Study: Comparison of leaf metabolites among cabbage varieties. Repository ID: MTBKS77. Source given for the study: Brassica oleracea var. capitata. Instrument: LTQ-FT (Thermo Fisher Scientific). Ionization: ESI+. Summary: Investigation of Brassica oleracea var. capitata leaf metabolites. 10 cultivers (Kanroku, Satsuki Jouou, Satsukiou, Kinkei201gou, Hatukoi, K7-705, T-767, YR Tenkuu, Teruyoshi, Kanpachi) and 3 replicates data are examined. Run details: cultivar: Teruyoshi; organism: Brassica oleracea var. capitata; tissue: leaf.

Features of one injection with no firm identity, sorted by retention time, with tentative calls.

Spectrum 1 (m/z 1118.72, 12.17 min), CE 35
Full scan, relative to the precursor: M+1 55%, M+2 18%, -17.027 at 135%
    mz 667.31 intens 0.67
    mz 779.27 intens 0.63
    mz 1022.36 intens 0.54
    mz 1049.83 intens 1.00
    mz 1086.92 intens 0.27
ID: Ion formula probably C60H96N9O11+. Another ion of the same compound would help confirm this.

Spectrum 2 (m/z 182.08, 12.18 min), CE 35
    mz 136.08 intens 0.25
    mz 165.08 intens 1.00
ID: Ion formula probably C9H12NO3+. A better scan would help confirm this.

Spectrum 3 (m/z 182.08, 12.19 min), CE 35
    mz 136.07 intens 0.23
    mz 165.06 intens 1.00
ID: Ion formula probably C9H12NO3+.

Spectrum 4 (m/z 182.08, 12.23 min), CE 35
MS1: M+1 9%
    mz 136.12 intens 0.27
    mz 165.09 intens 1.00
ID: Composition C9H12NO3+; not identified further. A better scan would help confirm this.

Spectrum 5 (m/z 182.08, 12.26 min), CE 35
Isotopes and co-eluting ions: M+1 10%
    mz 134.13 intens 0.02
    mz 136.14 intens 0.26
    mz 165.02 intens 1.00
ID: Composition C9H12NO3+; not identified further. A better scan would help confirm this.

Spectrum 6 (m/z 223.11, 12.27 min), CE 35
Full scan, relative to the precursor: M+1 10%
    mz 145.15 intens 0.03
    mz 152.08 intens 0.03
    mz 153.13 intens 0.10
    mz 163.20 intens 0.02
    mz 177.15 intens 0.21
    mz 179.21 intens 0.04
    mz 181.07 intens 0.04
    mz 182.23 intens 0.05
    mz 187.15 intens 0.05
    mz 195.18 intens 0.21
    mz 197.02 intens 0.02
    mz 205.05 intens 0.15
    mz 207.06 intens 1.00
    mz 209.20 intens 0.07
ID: Ion formula probably C11H15N2O3+. Another ion of the same compound would help confirm this.

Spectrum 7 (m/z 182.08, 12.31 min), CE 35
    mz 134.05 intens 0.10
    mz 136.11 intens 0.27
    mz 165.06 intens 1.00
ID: Composition C9H12NO3+; not identified further. A better scan would help confirm this.

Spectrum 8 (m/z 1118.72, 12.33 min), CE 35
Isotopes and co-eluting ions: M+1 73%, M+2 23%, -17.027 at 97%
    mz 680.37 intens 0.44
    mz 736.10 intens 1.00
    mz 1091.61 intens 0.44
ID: Ion formula probably C60H96N9O11+. Another ion of the same compound would help confirm this.
